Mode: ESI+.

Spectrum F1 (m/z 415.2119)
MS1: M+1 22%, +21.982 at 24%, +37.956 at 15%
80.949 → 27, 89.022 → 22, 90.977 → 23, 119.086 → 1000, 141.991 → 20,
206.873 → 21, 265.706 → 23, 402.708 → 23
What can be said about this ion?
Best ion formula, uncertain: C24H31O6+. Confidence 0.71. RT = 279 s Energy setting: 25.
Fragment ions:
- 119.086 = C9H11+
Possible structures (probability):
- Schizandrin, COc1cc2c(c(OC)c1OC)-c1c(cc(OC)c(OC)c1OC)CC(C)(O)C(C)C2 as [M+H-H2O]+, p=0.47
- Dimethyldibenzylidene sorbitol, Cc1ccc(C2OC3COC(c4ccc(C)c(C)c4)OC3C(C(O)CO)O2)cc1C as [M+H]+, p=0.04
- none of these, p=0.49

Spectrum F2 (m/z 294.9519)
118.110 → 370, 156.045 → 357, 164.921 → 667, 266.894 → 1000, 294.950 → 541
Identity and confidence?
Reads as inorganic or metal-containing ion. Confidence 0.65. The spectrum may be mixed. RT = 286 s Energy setting: 25.

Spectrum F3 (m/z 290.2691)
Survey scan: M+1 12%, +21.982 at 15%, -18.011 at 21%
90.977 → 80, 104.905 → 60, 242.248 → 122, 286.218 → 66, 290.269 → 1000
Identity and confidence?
Best ion formula, uncertain: C16H36NO3+. RT = 278 s Energy setting: 25.

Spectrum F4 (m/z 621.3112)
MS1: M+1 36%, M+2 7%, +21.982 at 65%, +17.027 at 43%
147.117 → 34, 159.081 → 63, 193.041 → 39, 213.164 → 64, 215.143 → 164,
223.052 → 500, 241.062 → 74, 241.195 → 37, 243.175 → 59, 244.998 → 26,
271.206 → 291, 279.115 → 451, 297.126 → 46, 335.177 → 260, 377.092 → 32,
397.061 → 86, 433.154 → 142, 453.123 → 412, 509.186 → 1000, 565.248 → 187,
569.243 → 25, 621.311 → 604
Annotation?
Likely formula C33H50O7P2 ([M+H]+, ion C33H51O7P2+). RT = 280 s Energy setting: 25.

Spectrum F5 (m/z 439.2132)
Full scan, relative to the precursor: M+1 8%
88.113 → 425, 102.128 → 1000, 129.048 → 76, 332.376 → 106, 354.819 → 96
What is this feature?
By mass alone: 102.128 C6H16N+, 88.113 C5H14N+. RT = 284 s Energy setting: 25.

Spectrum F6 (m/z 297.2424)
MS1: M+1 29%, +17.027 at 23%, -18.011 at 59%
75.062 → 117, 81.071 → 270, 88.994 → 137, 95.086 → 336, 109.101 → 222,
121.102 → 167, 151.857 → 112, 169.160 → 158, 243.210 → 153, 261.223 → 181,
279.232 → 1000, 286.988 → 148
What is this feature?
The ion is C18H33O3+. RT = 289 s Energy setting: 25.

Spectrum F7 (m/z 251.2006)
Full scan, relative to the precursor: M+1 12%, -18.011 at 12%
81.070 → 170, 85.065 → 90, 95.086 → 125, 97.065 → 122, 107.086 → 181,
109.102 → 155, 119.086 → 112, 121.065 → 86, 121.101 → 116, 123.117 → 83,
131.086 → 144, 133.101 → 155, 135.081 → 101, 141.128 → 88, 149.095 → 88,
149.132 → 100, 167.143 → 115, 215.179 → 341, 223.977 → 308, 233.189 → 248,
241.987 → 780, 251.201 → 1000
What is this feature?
The ion is C16H27O2+. Confidence 0.91. RT = 280 s Energy setting: 25.
Fragment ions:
- 81.070 = C6H9+ loss of C10H18O2
- 85.065 = C5H9O+ loss of C11H18O
- 95.086 = C7H11+ loss of C9H16O2
- 97.065 = C6H9O+ loss of C10H18O
- 107.086 = C8H11+ loss of C8H16O2
- 109.102 = C8H13+ loss of C8H14O2
- 119.086 = C9H11+ loss of C7H16O2
- 121.065 = C8H9O+ loss of C8H18O
- 121.101 = C9H13+ loss of C7H14O2
- 123.117 = C9H15+ loss of C7H12O2
- 131.086 = C10H11+ loss of C6H16O2
- 133.101 = C10H13+ loss of C6H14O2
- 135.081 = C9H11O+ loss of C7H16O
- 141.128 = C9H17O+ loss of C7H10O
- 149.132 = C11H17+ loss of C5H10O2
- 167.143 = C11H19O+ loss of C5H8O
- 215.179 = C16H23+ loss of 2 H2O
- 251.201 = C16H27O2+ precursor

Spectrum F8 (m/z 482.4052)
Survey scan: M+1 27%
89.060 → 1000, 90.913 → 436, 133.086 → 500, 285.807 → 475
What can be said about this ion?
Likely formula C25H52O7 ([M+NH4]+, ion C25H56NO7+). Likely class: Organooxygen compounds. A better scan would help confirm this. Confidence 0.92. RT = 281 s Energy setting: 25.
Possible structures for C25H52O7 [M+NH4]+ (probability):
- CCCCCCCCCCCCCOCCOCCOCCOCCOCCOCCO, p=0.30
- CCCCCCCCCCCC(C)OCCOCCOCCOCCOCCOCCO (in silico), p=0.04
- CC(C)CCCCCCCCCCOCCOCCOCCOCCOCCOCCO, p=0.03
- none of these, p=0.63

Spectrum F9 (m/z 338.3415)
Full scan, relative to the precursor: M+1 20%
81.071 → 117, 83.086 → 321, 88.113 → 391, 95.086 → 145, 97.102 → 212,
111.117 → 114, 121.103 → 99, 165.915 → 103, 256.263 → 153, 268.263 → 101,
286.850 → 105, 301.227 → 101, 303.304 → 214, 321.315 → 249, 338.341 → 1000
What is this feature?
Probably FA 22:1 amide, C22H43NO, as [M+H]+. Confidence 0.80. RT = 284 s Energy setting: 25.
Fragment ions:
- 81.071 = C6H9+
- 83.086 = C6H11+
- 88.113 = C5H14N+
- 95.086 = C7H11+
- 97.102 = C7H13+
- 111.117 = C8H15+
- 121.103 = C9H13+
- 338.341 = C22H44NO+ precursor

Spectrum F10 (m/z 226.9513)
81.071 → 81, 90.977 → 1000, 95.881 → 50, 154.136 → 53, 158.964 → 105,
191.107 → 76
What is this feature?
Likely salt cluster ion: C3HO4F3Na3+. Confidence 0.97. RT = 281 s Energy setting: 25.

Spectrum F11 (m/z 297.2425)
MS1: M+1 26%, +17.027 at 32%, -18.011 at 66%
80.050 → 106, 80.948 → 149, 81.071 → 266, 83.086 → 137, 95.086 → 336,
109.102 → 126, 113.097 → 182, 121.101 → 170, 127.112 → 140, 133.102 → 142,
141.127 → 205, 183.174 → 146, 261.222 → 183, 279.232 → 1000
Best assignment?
The ion is C18H33O3+. Confidence 1.00. RT = 281 s Energy setting: 25.
Fragment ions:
- 81.071 = C6H9+
- 83.086 = C6H11+
- 95.086 = C7H11+
- 109.102 = C8H13+ loss of C10H20O3
- 113.097 = C7H13O+ loss of C11H20O2
- 121.101 = C9H13+ loss of C9H20O3
- 127.112 = C8H15O+ loss of C10H18O2
- 133.102 = C10H13+ loss of C8H20O3
- 141.127 = C9H17O+ loss of C9H16O2
- 261.222 = C18H29O+ loss of 2 H2O

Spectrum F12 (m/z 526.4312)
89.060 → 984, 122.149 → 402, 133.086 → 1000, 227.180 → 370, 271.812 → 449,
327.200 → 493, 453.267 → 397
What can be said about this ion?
Likely formula C27H56O8 ([M+NH4]+, ion C27H60NO8+). Likely class: Organooxygen compounds. A better scan would help confirm this. Confidence 0.92. RT = 288 s Energy setting: 25.
Fragment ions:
- 227.180 = C17H23+
Possible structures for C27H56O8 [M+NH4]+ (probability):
- CCCCCCCCCCCCCOCCOCCOCCOCCOCCOCCOCCO, p=0.17
- CCCCCCCCCCCC(C)OCCOCCOCCOCCOCCOCCOCCO (in silico), p=0.09
- none of these, p=0.74

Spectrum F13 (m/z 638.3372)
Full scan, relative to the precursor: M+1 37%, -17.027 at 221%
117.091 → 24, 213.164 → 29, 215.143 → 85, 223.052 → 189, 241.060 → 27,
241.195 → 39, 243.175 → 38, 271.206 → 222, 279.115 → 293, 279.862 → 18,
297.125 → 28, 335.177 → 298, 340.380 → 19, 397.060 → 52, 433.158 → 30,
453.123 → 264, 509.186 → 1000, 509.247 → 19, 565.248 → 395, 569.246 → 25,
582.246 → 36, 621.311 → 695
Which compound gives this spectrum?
Best ion formula, uncertain: C33H54NO7P2+. RT = 282 s Energy setting: 25.

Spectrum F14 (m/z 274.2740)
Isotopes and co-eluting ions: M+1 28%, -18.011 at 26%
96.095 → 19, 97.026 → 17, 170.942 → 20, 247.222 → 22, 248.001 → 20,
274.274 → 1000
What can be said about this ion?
Best ion formula, uncertain: C16H36NO2+. RT = 289 s Energy setting: 25.

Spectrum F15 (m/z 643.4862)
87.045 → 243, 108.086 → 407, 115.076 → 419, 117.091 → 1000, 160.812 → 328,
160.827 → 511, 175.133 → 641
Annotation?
By mass alone: 117.091 C6H13O2+, 115.076 C6H11O2+, 87.045 C4H7O2+. The spectrum may be mixed. RT = 279 s Energy setting: 25.

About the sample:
Source: Homo sapiens
Mass spectrometer: Thermo Q Exactive Orbitrap
This injection: blank or medium control
Material: renal cancer cells
Medium: DMEM with 10% fetal bovine serum
Method: positive ion mode
Extract: methanol-chloroform lipid extraction
Genotype: control shRNA (shNC)
Strain: RCC4
Project: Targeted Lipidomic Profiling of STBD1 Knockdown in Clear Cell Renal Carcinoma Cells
